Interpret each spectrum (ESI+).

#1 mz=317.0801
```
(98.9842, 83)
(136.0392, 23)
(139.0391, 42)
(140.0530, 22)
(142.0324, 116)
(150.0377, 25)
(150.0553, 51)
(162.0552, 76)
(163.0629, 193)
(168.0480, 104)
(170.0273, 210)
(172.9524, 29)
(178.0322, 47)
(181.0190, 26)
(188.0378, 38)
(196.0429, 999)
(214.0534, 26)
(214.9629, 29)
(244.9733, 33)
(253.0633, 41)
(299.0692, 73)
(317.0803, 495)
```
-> Tentative composition C12H17N2O6S+. Class: Carboxylic acids and derivatives. Confidence 0.87. tR 4.8 min.
Peaks:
- 139.0391 = C7H7O3+ loss of C5H10N2O3S
- 142.0324 = C6H8NOS+ loss of C6H9NO5
- 150.0553 = C8H8NO2+ loss of C4H9NO4S
- 162.0552 = C9H8NO2+ loss of C3H9NO4S
- 163.0629 = C9H9NO2+•
- 168.0480 = C8H10NOS+ loss of C4H7NO5
- 170.0273 = C7H8NO2S+ loss of C5H9NO4
- 178.0322 = C9H8NOS+ loss of C3H9NO5
- 196.0429 = C9H10NO2S+ loss of C3H7NO4
- 253.0633 = C11H13N2O3S+ loss of CH2O2 + H2O
- 299.0692 = C12H15N2O5S+ loss of H2O
- 317.0803 = precursor

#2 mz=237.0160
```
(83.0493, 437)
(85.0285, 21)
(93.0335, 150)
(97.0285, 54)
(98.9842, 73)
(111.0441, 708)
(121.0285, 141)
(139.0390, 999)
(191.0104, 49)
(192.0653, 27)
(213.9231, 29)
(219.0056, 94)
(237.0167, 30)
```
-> C7H10O7P+; most likely C7H9O7P as [M+H]+. No structure assigned. Confidence 0.77. tR 4.7 min.
Peaks:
- 83.0493 = C5H7O+ loss of C2H3O6P
- 93.0335 = C6H5O+ loss of CH5O6P
- 97.0285 = C5H5O2+ loss of C2H5O5P
- 98.9842 = H4O4P+ loss of C7H6O3
- 111.0441 = C6H7O2+ loss of CH3O5P
- 121.0285 = C7H5O2+ loss of H5O5P
- 139.0390 = C7H7O3+ loss of H3PO4
- 191.0104 = C6H8O5P+ loss of CH2O2
- 219.0056 = C7H8O6P+ loss of H2O
- 237.0167 = precursor

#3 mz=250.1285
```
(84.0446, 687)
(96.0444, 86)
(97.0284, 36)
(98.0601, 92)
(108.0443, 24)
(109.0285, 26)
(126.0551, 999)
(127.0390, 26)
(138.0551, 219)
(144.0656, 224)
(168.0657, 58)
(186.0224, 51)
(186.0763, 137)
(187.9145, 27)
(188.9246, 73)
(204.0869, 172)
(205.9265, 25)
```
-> [M+H]+ of C10H19NO6; a weak lead is CCOC1OC(CO)C(O)C(O)C1NC(C)=O or something close to it. Class: Organooxygen compounds. Confidence 0.52. tR 4.3 min.
Peaks:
- 84.0446 = C4H6NO+ loss of C6H14O5
- 96.0444 = C5H6NO+ loss of C5H14O5
- 98.0601 = C5H8NO+ loss of C5H12O5
- 126.0551 = C6H8NO2+ loss of C4H12O4
- 138.0551 = C7H8NO2+ loss of C3H12O4
- 144.0656 = C6H10NO3+ loss of C4H10O3
- 168.0657 = C8H10NO3+ loss of C2H10O3
- 186.0763 = C8H12NO4+ loss of C2H8O2
- 204.0869 = C8H14NO5+ loss of C2H6O
Possible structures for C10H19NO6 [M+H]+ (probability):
- CCOC1OC(CO)C(O)C(O)C1NC(C)=O (0.41)
- other (0.59)

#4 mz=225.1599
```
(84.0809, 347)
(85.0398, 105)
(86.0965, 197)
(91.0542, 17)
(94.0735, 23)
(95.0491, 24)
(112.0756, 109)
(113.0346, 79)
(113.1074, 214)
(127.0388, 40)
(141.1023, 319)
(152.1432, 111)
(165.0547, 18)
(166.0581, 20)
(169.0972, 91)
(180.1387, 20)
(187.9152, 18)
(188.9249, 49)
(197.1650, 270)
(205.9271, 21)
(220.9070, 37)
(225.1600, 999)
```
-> C12H21N2O2+; most likely C12H20N2O2 as [M+H]+. No structure assigned. Confidence 0.77. tR 5.1 min.
Peaks:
- 84.0809 = C5H10N+ loss of C7H11NO2
- 85.0398 = C3H5N2O+ loss of C9H16O
- 86.0965 = C5H12N+ loss of C7H9NO2
- 91.0542 = C7H7+ loss of C5H14N2O2
- 95.0491 = C6H7O+ loss of C6H14N2O
- 112.0756 = C6H10NO+ loss of C6H11NO
- 113.0346 = C4H5N2O2+ loss of C8H16
- 113.1074 = C6H13N2+ loss of C6H8O2
- 141.1023 = C7H13N2O+ loss of C5H8O
- 152.1432 = C10H18N+ loss of C2H3NO2
- 169.0972 = C8H13N2O2+ loss of C4H8
- 180.1387 = C11H18NO+ loss of CH3NO
- 197.1650 = C11H21N2O+ loss of CO
- 225.1600 = precursor

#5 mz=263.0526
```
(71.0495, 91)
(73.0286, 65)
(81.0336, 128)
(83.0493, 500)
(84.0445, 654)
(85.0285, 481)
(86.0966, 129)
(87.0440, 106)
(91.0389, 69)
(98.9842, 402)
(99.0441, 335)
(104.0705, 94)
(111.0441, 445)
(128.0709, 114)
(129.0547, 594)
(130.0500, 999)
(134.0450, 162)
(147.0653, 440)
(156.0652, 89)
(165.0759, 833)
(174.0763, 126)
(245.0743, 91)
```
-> Precursor loses H3PO4 to 165.0759. By mass alone: 130.0500 C5H8NO3+, 129.0547 C6H9O3+, 128.0709 C6H10NO2+, 111.0441 C6H7O2+, 104.0705 C4H10NO2+, 99.0441 C5H7O2+, 91.0389 C3H7O3+, 87.0440 C4H7O2+, 86.0966 C5H12N+, 85.0285 C4H5O2+, 84.0445 C4H6NO+, 83.0493 C5H7O+, 81.0336 C5H5O+, 73.0286 C3H5O2+, 71.0495 C4H7O+. Possible markers: 84.0445 (glutamate or glutamine fragment). tR 4.8 min.

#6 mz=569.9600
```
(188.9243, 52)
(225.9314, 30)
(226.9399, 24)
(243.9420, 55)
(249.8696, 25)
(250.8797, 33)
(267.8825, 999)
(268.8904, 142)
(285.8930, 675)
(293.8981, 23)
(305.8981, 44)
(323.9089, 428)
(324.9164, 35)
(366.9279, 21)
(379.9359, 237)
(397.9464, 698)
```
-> Likely inorganic or metal-containing ion. Confidence 0.80. tR 4.9 min.

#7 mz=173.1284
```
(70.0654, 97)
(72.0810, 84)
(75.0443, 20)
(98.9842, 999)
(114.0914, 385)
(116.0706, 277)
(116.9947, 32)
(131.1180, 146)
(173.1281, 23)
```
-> C8H17N2O2+; most likely C8H16N2O2 as [M+H]+. No structure assigned. Much of the strong signal is not assigned to this ion. tR 5.3 min.

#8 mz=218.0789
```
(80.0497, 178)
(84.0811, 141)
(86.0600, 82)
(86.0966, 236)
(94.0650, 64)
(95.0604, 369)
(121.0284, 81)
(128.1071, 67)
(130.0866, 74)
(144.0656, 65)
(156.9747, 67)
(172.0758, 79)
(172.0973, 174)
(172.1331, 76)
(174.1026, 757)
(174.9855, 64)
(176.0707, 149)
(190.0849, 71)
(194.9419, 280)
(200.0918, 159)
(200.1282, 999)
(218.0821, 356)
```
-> By mass alone: 144.0656 C6H10NO3+, 130.0866 C6H12NO2+, 95.0604 C5H7N2+, 94.0650 C6H8N+, 86.0600 C4H8NO+, 84.0811 C5H10N+, 80.0497 C5H6N+. tR 4.9 min.

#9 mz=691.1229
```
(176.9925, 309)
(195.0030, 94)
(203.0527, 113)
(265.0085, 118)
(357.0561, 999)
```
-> C18H38NaO22P2+; most likely C9H19O11P as [2M+Na]+. No structure assigned. This ion alone may not settle the call. Confidence 0.90. tR 4.1 min.
Peaks:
- 176.9925 = C3H7NaO5P+
- 195.0030 = C3H9NaO6P+
- 203.0527 = C6H12NaO6+
- 265.0085 = C6H11NaO8P+
- 357.0561 = C9H19NaO11P+

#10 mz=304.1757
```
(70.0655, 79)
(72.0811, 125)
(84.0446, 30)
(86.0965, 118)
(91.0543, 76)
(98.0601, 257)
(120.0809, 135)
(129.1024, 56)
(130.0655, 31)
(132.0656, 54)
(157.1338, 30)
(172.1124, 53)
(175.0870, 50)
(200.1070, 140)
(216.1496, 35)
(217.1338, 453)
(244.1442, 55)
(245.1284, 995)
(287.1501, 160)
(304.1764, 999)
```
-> [M+H]+ of C15H21N5O2; a weak lead is N=C(N)NCCCC1NC(=O)C(Cc2ccccc2)NC1=O or something close to it. Class: Carboxylic acids and derivatives. Confidence 0.52. tR 4.0 min.
Peaks:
- 70.0655 = C4H8N+
- 72.0811 = C4H10N+
- 86.0965 = C5H12N+
- 91.0543 = C7H7+
- 98.0601 = C5H8NO+
- 120.0809 = C8H10N+ loss of C7H12N4O2
- 129.1024 = C6H13N2O+ loss of C9H9N3O
- 172.1124 = C12H14N+ loss of C3H8N4O2
- 175.0870 = C10H11N2O+ loss of C5H11N3O
- 200.1070 = C13H14NO+ loss of C2H8N4O
- 217.1338 = C13H17N2O+ loss of C2H5N3O
- 244.1442 = C14H18N3O+ loss of CH4N2O
- 245.1284 = C14H17N2O2+ loss of CH5N3
- 287.1501 = C15H19N4O2+ loss of NH3
- 304.1764 = precursor
Possible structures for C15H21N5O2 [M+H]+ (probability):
- N=C(N)NCCCC1NC(=O)C(Cc2ccccc2)NC1=O (0.43)
- other (0.57)

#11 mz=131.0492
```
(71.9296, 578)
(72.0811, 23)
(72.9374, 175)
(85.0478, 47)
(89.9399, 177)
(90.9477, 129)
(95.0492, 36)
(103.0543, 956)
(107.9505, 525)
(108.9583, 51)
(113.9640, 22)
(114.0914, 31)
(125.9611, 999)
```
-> [M+H-H2O]+ of C9H8O2; best candidate, uncertain: Cinnamic acid, O=C(O)C=Cc1ccccc1. Much of the strong signal is not assigned to this ion. tR 4.0 min.

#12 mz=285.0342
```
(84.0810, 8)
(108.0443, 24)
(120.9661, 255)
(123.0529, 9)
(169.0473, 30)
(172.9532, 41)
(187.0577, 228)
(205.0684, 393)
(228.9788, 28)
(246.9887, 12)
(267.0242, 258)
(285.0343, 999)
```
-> [M+Na]+ of C6H15O9P; a weak lead is Sorbitol-6-phosphate, O=P(O)(O)OCC(O)C(O)C(O)C(O)CO or something close to it. Confidence 0.59. tR 5.0 min.
Peaks:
- 187.0577 = C6H12NaO5+ loss of H3PO4
- 205.0684 = C6H14NaO6+ loss of HPO3
- 267.0242 = C6H13NaO8P+ loss of H2O
- 285.0343 = precursor
Possible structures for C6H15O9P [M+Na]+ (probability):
- Sorbitol-6-phosphate, O=P(O)(O)OCC(O)C(O)C(O)C(O)CO (0.43)
- other (0.57)

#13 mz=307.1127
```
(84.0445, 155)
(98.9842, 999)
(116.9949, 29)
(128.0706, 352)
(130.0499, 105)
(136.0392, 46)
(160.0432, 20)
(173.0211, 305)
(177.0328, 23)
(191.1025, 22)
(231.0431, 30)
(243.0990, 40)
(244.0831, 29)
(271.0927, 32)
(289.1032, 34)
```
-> Tentative composition C11H19N2O8+. A better scan would help confirm this. Much of the strong signal is not assigned to this ion. tR 4.7 min.

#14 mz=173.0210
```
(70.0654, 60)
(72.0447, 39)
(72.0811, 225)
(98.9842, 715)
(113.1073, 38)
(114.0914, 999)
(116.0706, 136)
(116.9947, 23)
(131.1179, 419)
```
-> C3H10O6P+; most likely C3H9O6P as [M+H]+. No structure assigned. Much of the strong signal is not assigned to this ion. tR 5.4 min.

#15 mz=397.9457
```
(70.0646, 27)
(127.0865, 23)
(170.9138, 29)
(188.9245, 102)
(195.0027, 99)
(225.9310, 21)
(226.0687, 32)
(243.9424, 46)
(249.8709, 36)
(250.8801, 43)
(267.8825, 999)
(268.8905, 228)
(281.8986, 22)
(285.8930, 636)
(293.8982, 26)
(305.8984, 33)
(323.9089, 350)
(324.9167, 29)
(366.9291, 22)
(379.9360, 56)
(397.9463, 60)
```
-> Likely inorganic or metal-containing ion. Confidence 0.80. tR 4.9 min.

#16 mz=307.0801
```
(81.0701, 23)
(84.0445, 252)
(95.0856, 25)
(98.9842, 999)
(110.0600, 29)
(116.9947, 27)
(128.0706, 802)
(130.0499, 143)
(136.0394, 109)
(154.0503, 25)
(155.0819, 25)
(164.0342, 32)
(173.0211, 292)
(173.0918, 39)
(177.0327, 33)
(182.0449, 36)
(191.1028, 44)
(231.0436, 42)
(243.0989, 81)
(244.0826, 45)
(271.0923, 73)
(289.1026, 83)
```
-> Ranked ion formulas (unconfirmed): C9H16N4O6P+ 0.15. By mass alone: 130.0499 C5H8NO3+, 128.0706 C6H10NO2+, 84.0445 C4H6NO+. Possible markers: 84.0445 (glutamate or glutamine fragment). tR 4.7 min.

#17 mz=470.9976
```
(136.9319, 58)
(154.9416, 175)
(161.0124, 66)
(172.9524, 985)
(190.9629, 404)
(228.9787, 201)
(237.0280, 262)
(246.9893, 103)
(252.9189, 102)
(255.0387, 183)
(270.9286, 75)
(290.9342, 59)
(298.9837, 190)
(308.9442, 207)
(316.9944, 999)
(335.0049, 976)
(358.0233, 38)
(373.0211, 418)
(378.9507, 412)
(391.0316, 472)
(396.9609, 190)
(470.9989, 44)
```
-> Precursor loses HPO3 to 391.0316, H3PO4 to 373.0211, C6H10O5 to 308.9442. tR 4.2 min.

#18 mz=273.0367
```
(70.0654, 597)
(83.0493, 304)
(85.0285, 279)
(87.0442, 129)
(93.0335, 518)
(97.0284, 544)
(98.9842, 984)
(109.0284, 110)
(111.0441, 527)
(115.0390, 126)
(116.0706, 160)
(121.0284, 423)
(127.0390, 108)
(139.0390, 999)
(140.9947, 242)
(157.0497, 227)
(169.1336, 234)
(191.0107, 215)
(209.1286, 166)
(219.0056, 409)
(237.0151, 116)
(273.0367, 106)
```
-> Precursor loses 2 H2O to 237.0151, 3 H2O to 219.0056, C5H8O4 to 140.9947. By mass alone: 139.0390 C7H7O3+, 127.0390 C6H7O3+, 115.0390 C5H7O3+, 111.0441 C6H7O2+, 109.0284 C6H5O2+, 97.0284 C5H5O2+, 93.0335 C6H5O+, 87.0442 C4H7O2+, 85.0285 C4H5O2+, 83.0493 C5H7O+, 70.0654 C4H8N+. Possible markers: 70.0654 (proline immonium). tR 4.6 min.

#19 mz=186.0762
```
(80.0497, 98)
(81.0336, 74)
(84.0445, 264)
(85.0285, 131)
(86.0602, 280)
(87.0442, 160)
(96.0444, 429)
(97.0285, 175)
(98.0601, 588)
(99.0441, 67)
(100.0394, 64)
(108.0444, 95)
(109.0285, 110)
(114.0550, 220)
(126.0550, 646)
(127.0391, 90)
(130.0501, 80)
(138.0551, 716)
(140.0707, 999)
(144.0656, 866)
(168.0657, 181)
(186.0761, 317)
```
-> The ion is C8H12NO4+. A better scan would help confirm this. Confidence 0.98. tR 4.2 min.
Peaks:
- 80.0497 = C5H6N+ loss of C3H6O4
- 81.0336 = C5H5O+ loss of C3H7NO3
- 84.0445 = C4H6NO+ loss of C4H6O3
- 85.0285 = C4H5O2+ loss of C4H7NO2
- 86.0602 = C4H8NO+ loss of C4H4O3
- 87.0442 = C4H7O2+ loss of C4H5NO2
- 96.0444 = C5H6NO+ loss of C3H6O3
- 97.0285 = C5H5O2+ loss of C3H7NO2
- 98.0601 = C5H8NO+ loss of C3H4O3
- 99.0441 = C5H7O2+ loss of C3H5NO2
- 100.0394 = C4H6NO2+ loss of C4H6O2
- 108.0444 = C6H6NO+ loss of C2H6O3
- 109.0285 = C6H5O2+ loss of C2H7NO2
- 114.0550 = C5H8NO2+ loss of C3H4O2
- 126.0550 = C6H8NO2+ loss of C2H4O2
- 127.0391 = C6H7O3+ loss of C2H5NO
- 130.0501 = C5H8NO3+ loss of C3H4O
- 138.0551 = C7H8NO2+ loss of CH4O2
- 140.0707 = C7H10NO2+ loss of CH2O2
- 144.0656 = C6H10NO3+ loss of C2H2O
- 168.0657 = C8H10NO3+ loss of H2O
- 186.0761 = precursor

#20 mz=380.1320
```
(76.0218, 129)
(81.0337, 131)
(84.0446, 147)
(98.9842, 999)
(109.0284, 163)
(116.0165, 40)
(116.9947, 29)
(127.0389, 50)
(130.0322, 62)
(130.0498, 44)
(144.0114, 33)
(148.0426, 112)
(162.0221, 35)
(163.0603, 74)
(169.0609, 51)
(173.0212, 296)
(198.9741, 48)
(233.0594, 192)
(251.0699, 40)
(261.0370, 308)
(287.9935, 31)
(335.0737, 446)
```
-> Tentative composition C11H27NO11P+. Confidence 0.58. tR 4.1 min.
Peaks:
- 81.0337 = C5H5O+
- 98.9842 = H4O4P+
- 109.0284 = C6H5O2+
- 127.0389 = C6H7O3+
- 163.0603 = C6H11O5+
- 173.0212 = C3H10O6P+
- 261.0370 = C6H14O9P+ loss of C5H13NO2
- 335.0737 = C9H20O11P+ loss of C2H7N

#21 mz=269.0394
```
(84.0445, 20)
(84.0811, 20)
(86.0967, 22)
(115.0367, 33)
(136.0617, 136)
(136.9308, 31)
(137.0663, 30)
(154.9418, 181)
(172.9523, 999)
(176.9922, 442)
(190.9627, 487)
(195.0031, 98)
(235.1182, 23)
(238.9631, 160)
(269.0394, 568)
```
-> Likely inorganic or metal-containing ion. Confidence 0.80. tR 5.3 min.

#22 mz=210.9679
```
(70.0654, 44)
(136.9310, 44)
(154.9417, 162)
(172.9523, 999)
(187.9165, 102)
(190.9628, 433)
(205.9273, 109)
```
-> Likely inorganic or metal-containing ion. Confidence 0.80. tR 5.0 min.

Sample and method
Organism: Ampelomyces
Instrument: Q Exactive
Preparation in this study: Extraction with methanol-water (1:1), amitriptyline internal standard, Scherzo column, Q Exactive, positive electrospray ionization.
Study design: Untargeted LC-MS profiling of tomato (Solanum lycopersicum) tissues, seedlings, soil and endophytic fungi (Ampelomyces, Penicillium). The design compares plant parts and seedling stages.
Sample metadata: time: 1 month; method: Scherzo column, positive ESI, Q Exactive; extract: methanol-water (1:1); material: fungal Mycelia
Data set: Tomato Endophyte Positive Mode
